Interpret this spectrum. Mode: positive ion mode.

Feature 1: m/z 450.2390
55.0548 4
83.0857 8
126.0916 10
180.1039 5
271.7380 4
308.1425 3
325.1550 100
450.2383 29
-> Tentative composition C26H32N3O4+. Another ion of the same compound would help confirm this. Eluted at 3.5 min.
Annotated peaks: m/z 55.0548 C4H7+; m/z 83.0857 C6H11+; m/z 126.0916 C7H12NO+; m/z 325.1550 C19H21N2O3+; m/z 450.2383 precursor

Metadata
Species: Homo sapiens
Instrument: Q Exactive
Clinical group: rheumatoid arthritis
Treatment: Rox diet
Time: 14 days after diet start
Material: feces
Title: Pilot Data - Human Rheumatoid arthritis
MassIVE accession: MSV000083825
